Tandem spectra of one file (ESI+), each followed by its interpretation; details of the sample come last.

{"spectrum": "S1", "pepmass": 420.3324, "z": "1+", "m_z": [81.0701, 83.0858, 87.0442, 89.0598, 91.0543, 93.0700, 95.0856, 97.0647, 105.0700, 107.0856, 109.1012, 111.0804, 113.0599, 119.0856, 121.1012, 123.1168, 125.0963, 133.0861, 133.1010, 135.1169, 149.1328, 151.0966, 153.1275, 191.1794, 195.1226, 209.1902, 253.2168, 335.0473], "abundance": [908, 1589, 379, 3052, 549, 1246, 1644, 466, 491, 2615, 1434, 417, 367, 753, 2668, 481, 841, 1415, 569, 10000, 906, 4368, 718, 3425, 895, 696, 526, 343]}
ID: C22H46NO6+; most likely C22H42O6 as [M+NH4]+. No structure assigned. Estimated probability 0.88. RT 9.8 min.
Fragment ions: 209.1902 C14H25O+ | 195.1226 C8H19O5+ | 191.1794 C14H23+ | 153.1275 C10H17O+ | 151.0966 C6H15O4+ | 149.1328 C11H17+ | 135.1169 C10H15+ | 133.1010 C10H13+ | 125.0963 C8H13O+ | 123.1168 C9H15+ | 121.1012 C9H13+ | 119.0856 C9H11+ | 111.0804 C7H11O+ | 109.1012 C8H13+ | 107.0856 C8H11+ | 105.0700 C8H9+ | 97.0647 C6H9O+ | 95.0856 C7H11+ | 93.0700 C7H9+ | 91.0543 C7H7+ | 83.0858 C6H11+ | 81.0701 C6H9+

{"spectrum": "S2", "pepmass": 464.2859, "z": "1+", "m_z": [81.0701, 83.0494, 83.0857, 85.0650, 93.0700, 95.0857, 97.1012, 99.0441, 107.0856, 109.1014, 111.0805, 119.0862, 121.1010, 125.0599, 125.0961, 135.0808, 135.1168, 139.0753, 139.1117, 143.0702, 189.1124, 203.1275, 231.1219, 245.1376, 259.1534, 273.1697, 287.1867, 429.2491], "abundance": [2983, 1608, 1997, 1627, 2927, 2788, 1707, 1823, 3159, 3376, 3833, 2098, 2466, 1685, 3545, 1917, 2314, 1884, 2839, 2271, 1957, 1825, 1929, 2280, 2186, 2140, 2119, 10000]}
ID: Best ion formula, uncertain: C22H42NO9+. RT 9.9 min.
Fragment ions: 429.2491 C22H37O8+ (loss of H2O + NH3) | 273.1697 C14H25O5+ | 259.1534 C13H23O5+ | 245.1376 C12H21O5+ | 231.1219 C11H19O5+ | 203.1275 C10H19O4+ | 189.1124 C9H17O4+ | 143.0702 C7H11O3+ | 139.1117 C9H15O+ | 139.0753 C8H11O2+ | 135.1168 C10H15+ | 135.0808 C9H11O+ | 125.0961 C8H13O+ | 125.0599 C7H9O2+ | 121.1010 C9H13+ | 119.0862 C9H11+ | 111.0805 C7H11O+ | 109.1014 C8H13+ | 107.0856 C8H11+ | 99.0441 C5H7O2+ | 97.1012 C7H13+ | 95.0857 C7H11+ | 93.0700 C7H9+ | 85.0650 C5H9O+ | 83.0857 C6H11+ | 83.0494 C5H7O+ | 81.0701 C6H9+

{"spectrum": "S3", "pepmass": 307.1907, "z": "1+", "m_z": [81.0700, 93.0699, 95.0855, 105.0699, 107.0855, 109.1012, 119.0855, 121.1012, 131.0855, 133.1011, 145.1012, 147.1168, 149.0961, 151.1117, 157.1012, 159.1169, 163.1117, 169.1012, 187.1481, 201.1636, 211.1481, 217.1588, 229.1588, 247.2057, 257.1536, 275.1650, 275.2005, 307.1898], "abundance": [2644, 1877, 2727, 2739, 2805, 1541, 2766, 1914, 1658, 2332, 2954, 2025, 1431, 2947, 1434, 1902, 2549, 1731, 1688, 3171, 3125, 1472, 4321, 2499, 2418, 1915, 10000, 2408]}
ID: The ion is C18H27O4+. Estimated probability 1.00. RT 9.8 min.
Fragment ions: 307.1898 C18H27O4+ (precursor) | 275.1650 C17H23O3+ (loss of CH4O) | 257.1536 C17H21O2+ (loss of CH6O2) | 229.1588 C16H21O+ (loss of C2H6O3) | 217.1588 C15H21O+ (loss of C3H6O3) | 211.1481 C16H19+ (loss of C2H8O4) | 201.1636 C15H21+ | 187.1481 C14H19+ | 163.1117 C11H15O+ | 159.1169 C12H15+ | 157.1012 C12H13+ | 151.1117 C10H15O+ | 149.0961 C10H13O+ | 147.1168 C11H15+ | 145.1012 C11H13+ | 133.1011 C10H13+ | 131.0855 C10H11+ | 121.1012 C9H13+ | 119.0855 C9H11+ | 109.1012 C8H13+ | 107.0855 C8H11+ | 105.0699 C8H9+ | 95.0855 C7H11+ | 93.0699 C7H9+ | 81.0700 C6H9+

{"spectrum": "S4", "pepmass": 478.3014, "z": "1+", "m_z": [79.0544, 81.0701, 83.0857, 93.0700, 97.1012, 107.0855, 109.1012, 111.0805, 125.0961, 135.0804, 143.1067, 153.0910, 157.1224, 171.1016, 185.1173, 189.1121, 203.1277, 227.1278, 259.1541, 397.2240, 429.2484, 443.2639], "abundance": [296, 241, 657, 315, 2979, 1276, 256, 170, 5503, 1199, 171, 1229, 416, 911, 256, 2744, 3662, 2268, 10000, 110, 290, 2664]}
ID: Best ion formula, uncertain: C23H44NO9+. RT 10.0 min.
Fragment ions: 443.2639 C23H39O8+ (loss of H2O + NH3) | 259.1541 C13H23O5+ | 227.1278 C12H19O4+ | 203.1277 C10H19O4+ | 189.1121 C9H17O4+ | 171.1016 C9H15O3+ | 157.1224 C9H17O2+ | 153.0910 C9H13O2+ | 135.0804 C9H11O+ | 125.0961 C8H13O+ | 107.0855 C8H11+ | 97.1012 C7H13+ | 83.0857 C6H11+

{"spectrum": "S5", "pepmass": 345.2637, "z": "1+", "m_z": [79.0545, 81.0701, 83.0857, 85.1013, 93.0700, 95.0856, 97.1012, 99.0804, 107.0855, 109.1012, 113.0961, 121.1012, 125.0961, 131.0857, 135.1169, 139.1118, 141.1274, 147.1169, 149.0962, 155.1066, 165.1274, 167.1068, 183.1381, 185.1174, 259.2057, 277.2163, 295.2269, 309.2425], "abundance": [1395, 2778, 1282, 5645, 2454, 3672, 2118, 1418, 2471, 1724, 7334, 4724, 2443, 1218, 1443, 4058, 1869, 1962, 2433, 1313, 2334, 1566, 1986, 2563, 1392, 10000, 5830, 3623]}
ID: Tentatively the lipid FA 18:1;O3 methyl ester (C19H36O5, [M+H]+). Estimated probability 0.54. RT 9.7 min.
Fragment ions: 309.2425 C19H33O3+ (loss of 2 H2O) | 295.2269 C18H31O3+ (loss of CH6O2) | 277.2163 C18H29O2+ (loss of CH8O3) | 259.2057 C18H27O+ (loss of CH10O4) | 185.1174 C10H17O3+ | 183.1381 C11H19O2+ | 167.1068 C10H15O2+ | 165.1274 C11H17O+ | 155.1066 C9H15O2+ | 149.0962 C10H13O+ | 147.1169 C11H15+ | 141.1274 C9H17O+ | 139.1118 C9H15O+ | 135.1169 C10H15+ | 131.0857 C10H11+ | 125.0961 C8H13O+ | 121.1012 C9H13+ | 113.0961 C7H13O+ | 109.1012 C8H13+ | 107.0855 C8H11+ | 99.0804 C6H11O+ | 97.1012 C7H13+ | 95.0856 C7H11+ | 93.0700 C7H9+ | 85.1013 C6H13+ | 83.0857 C6H11+ | 81.0701 C6H9+ | 79.0545 C6H7+

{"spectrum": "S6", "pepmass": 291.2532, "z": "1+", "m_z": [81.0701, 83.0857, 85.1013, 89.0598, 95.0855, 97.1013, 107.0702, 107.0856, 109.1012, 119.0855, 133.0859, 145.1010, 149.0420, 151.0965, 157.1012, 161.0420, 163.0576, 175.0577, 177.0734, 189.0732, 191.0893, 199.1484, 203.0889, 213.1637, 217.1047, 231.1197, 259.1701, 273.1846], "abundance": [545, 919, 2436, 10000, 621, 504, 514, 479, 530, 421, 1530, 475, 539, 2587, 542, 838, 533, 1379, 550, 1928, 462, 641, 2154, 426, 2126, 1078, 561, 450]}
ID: [M+H]+ of C16H34O4; a weak lead is 2-[2-(2-decoxyethoxy)ethoxy]ethanol, CCCCCCCCCCOCCOCCOCCO or something close to it. Class: Organooxygen compounds. Estimated probability 0.52. RT 10.4 min.
Candidates for C16H34O4 [M+H]+, with the chance of each: 2-[2-(2-decoxyethoxy)ethoxy]ethanol, CCCCCCCCCCOCCOCCOCCO: 0.52 | 2-[2-[2-(8-methylnonoxy)ethoxy]ethoxy]ethanol, CC(C)CCCCCCCOCCOCCOCCO: 0.07 | 2-[2-[2-(3-methylnonoxy)ethoxy]ethoxy]ethanol, CCCCCCC(C)CCOCCOCCOCCO: 0.03 | 2-[2-[2-(7-methylnonoxy)ethoxy]ethoxy]ethanol, CCC(C)CCCCCCOCCOCCOCCO: 0.03 | something else: 0.35
Fragment ions: 151.0965 C6H15O4+ | 119.0855 C9H11+ | 109.1012 C8H13+ | 107.0856 C8H11+ | 107.0702 C4H11O3+ | 97.1013 C7H13+ | 95.0855 C7H11+ | 85.1013 C6H13+ | 83.0857 C6H11+ | 81.0701 C6H9+

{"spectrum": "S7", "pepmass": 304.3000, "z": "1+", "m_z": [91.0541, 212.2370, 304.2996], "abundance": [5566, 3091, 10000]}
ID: Benzododecinium, CCCCCCCCCCCC[N+](C)(C)Cc1ccccc1 or a close isomer (C21H38N, [M]+). Class: Benzene and substituted derivatives. Estimated probability 0.97. RT 10.0 min.
Candidates for C21H38N [M]+, with the chance of each: Benzododecinium, CCCCCCCCCCCC[N+](C)(C)Cc1ccccc1: 0.97 | something else: 0.03
Fragment ions: 304.2996 C21H38N+ (precursor) | 212.2370 C14H30N+ (loss of C7H8) | 91.0541 C7H7+

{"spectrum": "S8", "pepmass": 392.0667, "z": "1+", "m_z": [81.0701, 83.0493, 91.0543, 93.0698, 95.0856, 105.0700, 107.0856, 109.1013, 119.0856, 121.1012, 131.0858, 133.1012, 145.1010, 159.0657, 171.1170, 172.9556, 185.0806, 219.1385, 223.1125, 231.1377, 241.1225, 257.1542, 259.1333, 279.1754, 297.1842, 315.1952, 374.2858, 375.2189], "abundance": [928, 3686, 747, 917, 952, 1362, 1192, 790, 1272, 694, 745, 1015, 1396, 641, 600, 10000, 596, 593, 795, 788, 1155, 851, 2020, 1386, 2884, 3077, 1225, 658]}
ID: Small ions: 171.1170 C13H15+, 159.0657 C7H11O4+, 145.1010 C11H13+, 133.1012 C10H13+, 131.0858 C10H11+, 121.1012 C9H13+, 119.0856 C9H11+, 109.1013 C8H13+, 107.0856 C8H11+, 105.0700 C8H9+, 95.0856 C7H11+, 93.0698 C7H9+, 91.0543 C7H7+, 83.0493 C5H7O+, 81.0701 C6H9+. RT 10.0 min.

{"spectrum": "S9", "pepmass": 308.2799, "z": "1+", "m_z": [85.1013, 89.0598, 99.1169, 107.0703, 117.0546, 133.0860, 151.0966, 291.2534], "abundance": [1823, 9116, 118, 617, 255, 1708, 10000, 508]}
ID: [M+NH4]+ of C16H34O4; a weak lead is 2-[2-(2-decoxyethoxy)ethoxy]ethanol, CCCCCCCCCCOCCOCCOCCO or something close to it. Estimated probability 0.56. RT 10.4 min.
Candidates for C16H34O4 [M+NH4]+, with the chance of each: 2-[2-(2-decoxyethoxy)ethoxy]ethanol, CCCCCCCCCCOCCOCCOCCO: 0.56 | 2-[2-[2-(8-methylnonoxy)ethoxy]ethoxy]ethanol, CC(C)CCCCCCCOCCOCCOCCO: 0.11 | something else: 0.33
Fragment ions: 291.2534 C16H35O4+ (loss of NH3) | 151.0966 C6H15O4+ | 107.0703 C4H11O3+ | 85.1013 C6H13+

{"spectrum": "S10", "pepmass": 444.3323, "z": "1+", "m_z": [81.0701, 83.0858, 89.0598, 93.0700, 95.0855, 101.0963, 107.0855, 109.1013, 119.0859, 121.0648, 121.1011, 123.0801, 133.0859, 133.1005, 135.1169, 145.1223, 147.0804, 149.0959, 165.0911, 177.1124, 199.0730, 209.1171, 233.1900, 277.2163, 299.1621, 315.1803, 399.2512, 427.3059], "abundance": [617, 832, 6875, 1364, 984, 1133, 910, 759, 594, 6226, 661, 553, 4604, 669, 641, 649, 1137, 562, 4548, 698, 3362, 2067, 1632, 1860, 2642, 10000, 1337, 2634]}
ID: [M+NH4]+ of C24H42O6; a weak lead is CC(C)(C)CC(C)(C)c1ccc(OCCOCCOCCOCCOCCO)cc1 or something close to it. Class: Benzene and substituted derivatives. Estimated probability 0.52. RT 10.4 min.
Candidates for C24H42O6 [M+NH4]+, with the chance of each: CC(C)(C)CC(C)(C)c1ccc(OCCOCCOCCOCCOCCO)cc1: 0.35 | something else: 0.65
Fragment ions: 427.3059 C24H43O6+ (loss of NH3) | 315.1803 C16H27O6+ | 233.1900 C16H25O+ | 209.1171 C12H17O3+ | 165.0911 C10H13O2+ | 149.0959 C10H13O+ | 147.0804 C10H11O+ | 145.1223 C8H17O2+ | 135.1169 C10H15+ | 133.1005 C10H13+ | 123.0801 C8H11O+ | 121.1011 C9H13+ | 121.0648 C8H9O+ | 119.0859 C9H11+ | 109.1013 C8H13+ | 107.0855 C8H11+ | 101.0963 C6H13O+ | 95.0855 C7H11+ | 93.0700 C7H9+ | 83.0858 C6H11+ | 81.0701 C6H9+

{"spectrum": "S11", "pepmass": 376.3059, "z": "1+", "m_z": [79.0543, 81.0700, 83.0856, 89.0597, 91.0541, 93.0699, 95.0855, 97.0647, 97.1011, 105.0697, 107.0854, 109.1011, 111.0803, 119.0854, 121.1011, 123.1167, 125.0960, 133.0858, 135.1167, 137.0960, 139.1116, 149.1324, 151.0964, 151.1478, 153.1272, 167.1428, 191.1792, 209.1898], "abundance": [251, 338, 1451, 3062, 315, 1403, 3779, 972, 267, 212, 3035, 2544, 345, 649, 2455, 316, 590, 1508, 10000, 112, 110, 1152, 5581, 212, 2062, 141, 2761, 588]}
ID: C20H42NO5+; most likely C20H38O5 as [M+NH4]+. No structure assigned. Estimated probability 0.89. RT 9.6 min.
Fragment ions: 191.1792 C14H23+ | 153.1272 C10H17O+ | 151.0964 C6H15O4+ | 149.1324 C11H17+ | 135.1167 C10H15+ | 125.0960 C8H13O+ | 121.1011 C9H13+ | 119.0854 C9H11+ | 109.1011 C8H13+ | 107.0854 C8H11+ | 97.0647 C6H9O+ | 95.0855 C7H11+ | 93.0699 C7H9+ | 83.0856 C6H11+

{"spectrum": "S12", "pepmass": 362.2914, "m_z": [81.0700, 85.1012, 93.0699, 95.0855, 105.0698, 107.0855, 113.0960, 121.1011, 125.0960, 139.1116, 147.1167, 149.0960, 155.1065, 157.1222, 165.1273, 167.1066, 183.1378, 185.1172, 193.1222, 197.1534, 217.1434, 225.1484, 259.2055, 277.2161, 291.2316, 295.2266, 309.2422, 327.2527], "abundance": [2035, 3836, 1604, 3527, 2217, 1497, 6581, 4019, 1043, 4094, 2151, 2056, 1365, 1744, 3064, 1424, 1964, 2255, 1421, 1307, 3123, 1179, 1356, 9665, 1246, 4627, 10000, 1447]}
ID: Small ions: 157.1222 C9H17O2+, 155.1065 C9H15O2+, 149.0960 C10H13O+, 147.1167 C11H15+, 139.1116 C9H15O+, 125.0960 C8H13O+, 121.1011 C9H13+, 113.0960 C7H13O+, 107.0855 C8H11+, 105.0698 C8H9+, 95.0855 C7H11+, 93.0699 C7H9+, 85.1012 C6H13+, 81.0700 C6H9+. Ranked ion formulas (unconfirmed): C19H40NO5+, score 0.41. RT 10.1 min.

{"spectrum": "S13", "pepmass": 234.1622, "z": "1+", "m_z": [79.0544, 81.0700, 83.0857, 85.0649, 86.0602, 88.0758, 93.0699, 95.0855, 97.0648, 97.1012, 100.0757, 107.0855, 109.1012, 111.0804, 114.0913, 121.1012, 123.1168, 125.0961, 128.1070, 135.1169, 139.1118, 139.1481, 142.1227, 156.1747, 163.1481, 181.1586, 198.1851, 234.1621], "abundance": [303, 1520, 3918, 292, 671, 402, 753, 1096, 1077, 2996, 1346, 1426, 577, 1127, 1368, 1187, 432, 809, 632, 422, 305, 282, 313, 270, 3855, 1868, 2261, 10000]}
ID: [M+H]+ of C12H24ClNO; a weak lead is 12-chlorododecanamide, NC(=O)CCCCCCCCCCCCl or something close to it. Estimated probability 0.68. RT 9.8 min.
Candidates for C12H24ClNO [M+H]+, with the chance of each: 12-chlorododecanamide, NC(=O)CCCCCCCCCCCCl: 0.68 | something else: 0.32
Fragment ions: 234.1621 C12H25ClNO+ (precursor) | 198.1851 C12H24NO+ (loss of HCl) | 156.1747 C10H22N+ (loss of C2H3ClO) | 142.1227 C8H16NO+ (loss of C4H9Cl) | 139.1481 C10H19+ (loss of C2H6ClNO) | 128.1070 C7H14NO+ | 125.0961 C8H13O+ | 123.1168 C9H15+ | 121.1012 C9H13+ | 114.0913 C6H12NO+ | 111.0804 C7H11O+ | 109.1012 C8H13+ | 107.0855 C8H11+ | 100.0757 C5H10NO+ | 97.1012 C7H13+ | 97.0648 C6H9O+ | 95.0855 C7H11+ | 93.0699 C7H9+ | 88.0758 C4H10NO+ | 86.0602 C4H8NO+ | 85.0649 C5H9O+ | 83.0857 C6H11+ | 81.0700 C6H9+ | 79.0544 C6H7+

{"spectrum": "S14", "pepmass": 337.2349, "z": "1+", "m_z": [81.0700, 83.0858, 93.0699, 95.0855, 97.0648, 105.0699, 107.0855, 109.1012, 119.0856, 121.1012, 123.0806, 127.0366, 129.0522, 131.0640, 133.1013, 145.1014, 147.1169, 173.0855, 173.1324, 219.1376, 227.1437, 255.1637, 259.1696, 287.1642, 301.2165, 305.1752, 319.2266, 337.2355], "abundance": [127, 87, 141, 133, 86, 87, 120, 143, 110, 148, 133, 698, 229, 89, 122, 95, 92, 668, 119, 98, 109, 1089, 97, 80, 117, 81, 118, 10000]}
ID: C18H34NaO4+; most likely C18H34O4 as [M+Na]+. No structure assigned. This ion alone may not settle the call. Estimated probability 0.83. RT 9.6 min.
Fragment ions: 337.2355 C18H34NaO4+ (precursor) | 173.1324 C13H17+ | 147.1169 C11H15+ | 145.1014 C11H13+ | 133.1013 C10H13+ | 129.0522 C4H10NaO3+ | 127.0366 C4H8NaO3+ | 123.0806 C8H11O+ | 121.1012 C9H13+ | 119.0856 C9H11+ | 109.1012 C8H13+ | 107.0855 C8H11+ | 105.0699 C8H9+ | 97.0648 C6H9O+ | 95.0855 C7H11+ | 93.0699 C7H9+ | 83.0858 C6H11+ | 81.0700 C6H9+

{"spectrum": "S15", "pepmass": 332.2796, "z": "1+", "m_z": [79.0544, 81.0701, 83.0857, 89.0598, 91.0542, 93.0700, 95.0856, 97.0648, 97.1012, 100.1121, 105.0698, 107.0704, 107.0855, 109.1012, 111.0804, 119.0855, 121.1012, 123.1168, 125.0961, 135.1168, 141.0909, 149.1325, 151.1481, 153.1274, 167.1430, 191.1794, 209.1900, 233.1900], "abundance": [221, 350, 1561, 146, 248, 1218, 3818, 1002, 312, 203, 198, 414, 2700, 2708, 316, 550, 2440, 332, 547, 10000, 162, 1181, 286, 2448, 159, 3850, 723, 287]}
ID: C18H38NO4+; most likely C18H34O4 as [M+NH4]+. No structure assigned. Estimated probability 0.89. RT 9.6 min.
Candidates for C18H34O4 [M+NH4]+, with the chance of each: CC(C)CC(C)(C#CC(C)(CC(C)C)OCCO)OCCO: 0.29 | something else: 0.71
Fragment ions: 153.1274 C10H17O+ | 149.1325 C11H17+ | 135.1168 C10H15+ | 125.0961 C8H13O+ | 121.1012 C9H13+ | 119.0855 C9H11+ | 109.1012 C8H13+ | 107.0855 C8H11+ | 107.0704 C4H11O3+ | 97.0648 C6H9O+ | 95.0856 C7H11+ | 93.0700 C7H9+ | 83.0857 C6H11+

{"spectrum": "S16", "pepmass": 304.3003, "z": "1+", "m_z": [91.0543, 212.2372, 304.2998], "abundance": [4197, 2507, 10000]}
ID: Benzododecinium, CCCCCCCCCCCC[N+](C)(C)Cc1ccccc1 or a close isomer (C21H38N, [M]+). Class: Benzene and substituted derivatives. Estimated probability 0.97. RT 10.1 min.
Candidates for C21H38N [M]+, with the chance of each: Benzododecinium, CCCCCCCCCCCC[N+](C)(C)Cc1ccccc1: 0.97 | something else: 0.03
Fragment ions: 304.2998 C21H38N+ (precursor) | 212.2372 C14H30N+ (loss of C7H8) | 91.0543 C7H7+

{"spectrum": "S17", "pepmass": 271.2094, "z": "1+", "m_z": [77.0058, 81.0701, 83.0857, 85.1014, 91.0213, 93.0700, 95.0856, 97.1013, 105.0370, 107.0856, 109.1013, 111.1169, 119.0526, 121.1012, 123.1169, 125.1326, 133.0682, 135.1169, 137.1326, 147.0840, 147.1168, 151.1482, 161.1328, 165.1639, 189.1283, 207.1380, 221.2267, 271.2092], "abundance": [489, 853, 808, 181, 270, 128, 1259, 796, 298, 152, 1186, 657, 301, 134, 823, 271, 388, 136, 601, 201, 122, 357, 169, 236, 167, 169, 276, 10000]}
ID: C16H31OS+; most likely C16H30OS as [M+H]+. No structure assigned. Estimated probability 0.87. RT 10.4 min.
Fragment ions: 271.2092 C16H31OS+ (precursor) | 221.2267 C16H29+ (loss of H2OS) | 165.1639 C12H21+ | 151.1482 C11H19+ | 147.1168 C11H15+ | 147.0840 C7H15OS+ | 137.1326 C10H17+ | 135.1169 C10H15+ | 133.0682 C6H13OS+ | 125.1326 C9H17+ | 123.1169 C9H15+ | 121.1012 C9H13+ | 119.0526 C5H11OS+ | 111.1169 C8H15+ | 109.1013 C8H13+ | 107.0856 C8H11+ | 105.0370 C4H9OS+ | 97.1013 C7H13+ | 95.0856 C7H11+ | 93.0700 C7H9+ | 91.0213 C3H7OS+ | 85.1014 C6H13+ | 83.0857 C6H11+ | 81.0701 C6H9+ | 77.0058 C2H5OS+

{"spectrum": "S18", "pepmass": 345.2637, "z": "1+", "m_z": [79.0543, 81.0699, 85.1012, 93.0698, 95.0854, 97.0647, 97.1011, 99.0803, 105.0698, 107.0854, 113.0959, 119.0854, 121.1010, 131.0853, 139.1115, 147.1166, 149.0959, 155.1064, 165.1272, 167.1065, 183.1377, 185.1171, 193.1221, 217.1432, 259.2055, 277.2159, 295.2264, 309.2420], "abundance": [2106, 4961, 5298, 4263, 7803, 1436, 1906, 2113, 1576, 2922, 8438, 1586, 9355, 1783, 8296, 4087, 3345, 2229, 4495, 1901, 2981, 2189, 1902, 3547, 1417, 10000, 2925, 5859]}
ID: Tentatively the lipid FA 18:1;O3 methyl ester (C19H36O5, [M+H]+). Estimated probability 0.54. RT 10.1 min.
Fragment ions: 309.2420 C19H33O3+ (loss of 2 H2O) | 295.2264 C18H31O3+ (loss of CH6O2) | 277.2159 C18H29O2+ (loss of CH8O3) | 259.2055 C18H27O+ (loss of CH10O4) | 217.1432 C11H21O4+ | 185.1171 C10H17O3+ | 183.1377 C11H19O2+ | 167.1065 C10H15O2+ | 165.1272 C11H17O+ | 155.1064 C9H15O2+ | 149.0959 C10H13O+ | 147.1166 C11H15+ | 139.1115 C9H15O+ | 131.0853 C10H11+ | 121.1010 C9H13+ | 119.0854 C9H11+ | 113.0959 C7H13O+ | 107.0854 C8H11+ | 105.0698 C8H9+ | 99.0803 C6H11O+ | 97.1011 C7H13+ | 97.0647 C6H9O+ | 95.0854 C7H11+ | 93.0698 C7H9+ | 85.1012 C6H13+ | 81.0699 C6H9+ | 79.0543 C6H7+

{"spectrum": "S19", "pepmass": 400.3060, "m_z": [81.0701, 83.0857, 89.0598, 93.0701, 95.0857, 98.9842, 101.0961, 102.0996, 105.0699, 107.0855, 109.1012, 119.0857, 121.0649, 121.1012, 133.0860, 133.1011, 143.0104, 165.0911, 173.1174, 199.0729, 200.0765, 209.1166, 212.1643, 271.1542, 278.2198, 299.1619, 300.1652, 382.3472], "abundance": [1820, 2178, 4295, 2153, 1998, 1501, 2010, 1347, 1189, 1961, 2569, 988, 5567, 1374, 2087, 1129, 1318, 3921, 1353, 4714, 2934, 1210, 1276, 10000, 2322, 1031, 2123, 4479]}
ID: [M+NH4]+ of C22H38O5; a weak lead is Triton X-45(n=4), CC(C)(C)CC(C)(C)c1ccc(OCCOCCOCCOCCO)cc1 or something close to it. Estimated probability 0.51. RT 10.5 min.
Candidates for C22H38O5 [M+NH4]+, with the chance of each: Triton X-45(n=4), CC(C)(C)CC(C)(C)c1ccc(OCCOCCOCCOCCO)cc1: 0.35 | something else: 0.65
Fragment ions: 271.1542 C14H23O5+ | 212.1643 C12H22NO2+ | 209.1166 C12H17O3+ | 173.1174 C9H17O3+ | 165.0911 C10H13O2+ | 133.1011 C10H13+ | 121.1012 C9H13+ | 121.0649 C8H9O+ | 119.0857 C9H11+ | 109.1012 C8H13+ | 107.0855 C8H11+ | 105.0699 C8H9+ | 101.0961 C6H13O+ | 95.0857 C7H11+ | 93.0701 C7H9+ | 83.0857 C6H11+ | 81.0701 C6H9+

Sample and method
Source given for the study: environmental samples
Acquired on: Q Exactive
Preparation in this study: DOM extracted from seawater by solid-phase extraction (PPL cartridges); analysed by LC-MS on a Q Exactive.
Extract: solid-phase extraction (PPL)
Setting: coral reef
Material: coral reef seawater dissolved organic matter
Method: Q Exactive LC-MS
Data set: DOM - Curacao Coral Reef
